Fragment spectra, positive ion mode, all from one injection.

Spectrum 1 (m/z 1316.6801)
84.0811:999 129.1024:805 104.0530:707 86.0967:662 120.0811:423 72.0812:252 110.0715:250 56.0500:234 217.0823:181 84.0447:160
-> Fragments with one fitting formula: 129.1024 C6H13N2O+, 120.0811 C8H10N+, 110.0715 C5H8N3+, 86.0967 C5H12N+, 84.0811 C5H10N+, 84.0447 C4H6NO+, 72.0812 C4H10N+, 56.0500 C3H6N+. Often a marker: 120.0811 (phenylalanine immonium), 110.0715 (histidine immonium), 86.0967 (leucine or isoleucine immonium); isomers are possible. RT 4.9 min.

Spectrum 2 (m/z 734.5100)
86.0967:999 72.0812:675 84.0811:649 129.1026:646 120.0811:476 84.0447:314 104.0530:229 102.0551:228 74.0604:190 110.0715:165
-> Fragments with one fitting formula: 129.1026 C6H13N2O+, 120.0811 C8H10N+, 110.0715 C5H8N3+, 102.0551 C4H8NO2+, 86.0967 C5H12N+, 84.0811 C5H10N+, 84.0447 C4H6NO+, 74.0604 C3H8NO+, 72.0812 C4H10N+. Often a marker: 120.0811 (phenylalanine immonium), 110.0715 (histidine immonium), 86.0967 (leucine or isoleucine immonium); isomers are possible. RT 4.4 min.

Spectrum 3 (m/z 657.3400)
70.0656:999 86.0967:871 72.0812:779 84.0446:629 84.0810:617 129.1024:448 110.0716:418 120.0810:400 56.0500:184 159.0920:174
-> Fragments with one fitting formula: 159.0920 C10H11N2+, 129.1024 C6H13N2O+, 120.0810 C8H10N+, 110.0716 C5H8N3+, 86.0967 C5H12N+, 84.0810 C5H10N+, 84.0446 C4H6NO+, 72.0812 C4H10N+, 70.0656 C4H8N+, 56.0500 C3H6N+. Often a marker: 159.0920 (tryptophan immonium), 120.0810 (phenylalanine immonium), 110.0716 (histidine immonium); isomers are possible. RT 4.6 min.

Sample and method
Species: Mus musculus
Mass spectrometer: Q Exactive
Method: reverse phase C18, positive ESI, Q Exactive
Extract: methanol-water (1:1)
Project: ABX 3D Mouse Plates 1-16
